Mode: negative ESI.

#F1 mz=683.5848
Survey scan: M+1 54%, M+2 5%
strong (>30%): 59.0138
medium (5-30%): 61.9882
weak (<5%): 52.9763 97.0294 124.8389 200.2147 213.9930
Ion formula probably C41H79O7-. Elutes at 15.1 min. CE 30.

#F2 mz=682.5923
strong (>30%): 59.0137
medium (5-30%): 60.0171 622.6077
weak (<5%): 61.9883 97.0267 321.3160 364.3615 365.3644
Low-mass fragments fit 59.0137 C2H3O2-. No formula scored well. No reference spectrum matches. The spectrum may be mixed. Elutes at 14.8 min. CE 30.

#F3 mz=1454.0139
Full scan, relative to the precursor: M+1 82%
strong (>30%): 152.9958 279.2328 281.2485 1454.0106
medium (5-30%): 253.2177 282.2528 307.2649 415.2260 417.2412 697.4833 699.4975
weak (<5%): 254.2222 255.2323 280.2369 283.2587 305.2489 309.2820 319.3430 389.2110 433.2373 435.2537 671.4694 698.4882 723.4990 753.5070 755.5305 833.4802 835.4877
Ion formula probably C81H147O17P2-. The call may need more than this one scan. Elutes at 15.1 min. CE 30.

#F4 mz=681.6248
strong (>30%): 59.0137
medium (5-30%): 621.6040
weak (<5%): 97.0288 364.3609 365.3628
Lipid Cer 40:1;O2 (C40H79NO3, [M+CH3COO]-); chains and positions are not fixed. The selected precursor is its M+1 isotope peak. The spectrum may be mixed. Elutes at 14.9 min. CE 30.

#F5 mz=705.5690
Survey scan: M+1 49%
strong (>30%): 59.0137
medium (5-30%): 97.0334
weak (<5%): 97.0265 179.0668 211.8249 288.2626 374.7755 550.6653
Ion formula probably C43H77O7-. Elutes at 14.9 min. CE 30.

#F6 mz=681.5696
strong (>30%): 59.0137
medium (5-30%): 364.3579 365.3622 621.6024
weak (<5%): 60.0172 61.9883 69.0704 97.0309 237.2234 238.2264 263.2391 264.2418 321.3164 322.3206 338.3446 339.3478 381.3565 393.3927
Ion formula probably C41H77O7-. This scan alone may not settle the call. The spectrum may be mixed. Elutes at 14.8 min. CE 30.

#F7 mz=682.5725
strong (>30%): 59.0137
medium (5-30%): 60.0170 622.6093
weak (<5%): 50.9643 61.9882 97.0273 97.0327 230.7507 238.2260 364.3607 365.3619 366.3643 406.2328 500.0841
Ion formula probably C41H77O7-. The selected precursor is its M+1 isotope peak. The spectrum may be mixed. Elutes at 14.8 min. CE 30.

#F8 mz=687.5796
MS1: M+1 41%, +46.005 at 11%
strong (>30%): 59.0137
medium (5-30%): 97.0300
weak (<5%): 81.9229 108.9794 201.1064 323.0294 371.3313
Low-mass fragments fit 97.0300 C5H5O2-, 59.0137 C2H3O2-. No formula scored well. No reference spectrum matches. Elutes at 14.5 min. CE 30.

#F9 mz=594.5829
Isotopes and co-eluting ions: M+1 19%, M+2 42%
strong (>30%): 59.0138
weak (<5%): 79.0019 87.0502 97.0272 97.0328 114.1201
Ion formula probably C38H76NO3-. Elutes at 14.9 min. CE 30.

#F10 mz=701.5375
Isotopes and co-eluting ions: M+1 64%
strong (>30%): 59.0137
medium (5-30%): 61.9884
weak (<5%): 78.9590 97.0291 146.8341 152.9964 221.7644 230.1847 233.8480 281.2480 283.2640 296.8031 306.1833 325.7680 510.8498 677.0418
Ion formula probably C43H73O7-. This scan alone may not settle the call. Elutes at 14.4 min. CE 30.

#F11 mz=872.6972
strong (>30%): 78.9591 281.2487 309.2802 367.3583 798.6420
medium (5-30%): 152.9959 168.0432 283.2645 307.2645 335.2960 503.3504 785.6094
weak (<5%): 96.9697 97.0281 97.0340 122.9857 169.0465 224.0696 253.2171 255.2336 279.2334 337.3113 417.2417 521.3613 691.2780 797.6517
Likely formula C47H93N2O6P ([M+CH3COO]-, ion C49H96N2O8P-). Class: Sphingolipids. The selected precursor is its M+1 isotope peak. The spectrum may be mixed. Elutes at 14.3 min. CE 30.

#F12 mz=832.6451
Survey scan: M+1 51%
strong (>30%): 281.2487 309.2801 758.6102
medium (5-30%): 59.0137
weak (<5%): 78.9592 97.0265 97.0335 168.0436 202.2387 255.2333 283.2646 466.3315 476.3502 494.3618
Fragments: 309.2801 C20H37O2-, 281.2487 C18H33O2-. Tentatively the lipid PC O-36:1 (C44H88NO7P, [M+CH3COO]-). Elutes at 14.3 min. CE 30.

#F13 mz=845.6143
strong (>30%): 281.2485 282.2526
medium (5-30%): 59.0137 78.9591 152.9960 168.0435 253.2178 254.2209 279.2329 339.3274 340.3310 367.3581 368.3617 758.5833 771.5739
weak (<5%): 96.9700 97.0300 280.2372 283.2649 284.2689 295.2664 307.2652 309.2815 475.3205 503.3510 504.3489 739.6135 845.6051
Ion formula C46H87NO10P-; adduct and structure open. The selected precursor is its M+1 isotope peak. Elutes at 14.2 min. CE 30.

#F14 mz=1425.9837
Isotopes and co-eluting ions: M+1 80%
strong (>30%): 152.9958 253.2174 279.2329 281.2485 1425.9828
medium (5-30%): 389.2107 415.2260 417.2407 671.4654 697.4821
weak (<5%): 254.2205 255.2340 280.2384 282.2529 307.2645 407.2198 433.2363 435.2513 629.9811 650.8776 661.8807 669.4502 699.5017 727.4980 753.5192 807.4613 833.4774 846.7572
Assigned ions: 281.2485 C18H33O2-, 279.2329 C18H31O2-, 253.2174 C16H29O2-. Ion formula probably C79H143O17P2-. Class: Glycerophospholipids. Elutes at 15.0 min. CE 30.

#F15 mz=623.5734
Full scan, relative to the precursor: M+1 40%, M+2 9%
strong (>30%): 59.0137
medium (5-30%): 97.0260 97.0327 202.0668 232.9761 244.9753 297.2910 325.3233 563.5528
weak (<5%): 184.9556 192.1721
Neutral losses: C2H4O2 to 563.5528. Main product ions: 563.5528 C36H71N2O2-, 59.0137 C2H3O2-. Likely formula C36H72N2O2 ([M+CH3COO]-, ion C38H75N2O4-). Elutes at 14.3 min. CE 30.
Candidates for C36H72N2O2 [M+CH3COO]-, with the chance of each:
N-[2-(hexadecanoylamino)ethyl]octadecanamide, CCCCCCCCCCCCCCCCCC(=O)NCCNC(=O)CCCCCCCCCCCCCCC: 0.46
none of these: 0.54

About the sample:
Organism: Mus musculus
Acquired on: Thermo Q Exactive Plus Orbitrap
Material: Neuro2A cells
Method: negative ionization, reversed phase lipidomics
Time: 48 hours after transfection
Strain: N2A Piezo1 knockout cell line
Sample: chromatography: Reversed phase; Agilent InfinityLab Poroshell 120 EC-C18 (100 x 3mm,2.7um)
Project: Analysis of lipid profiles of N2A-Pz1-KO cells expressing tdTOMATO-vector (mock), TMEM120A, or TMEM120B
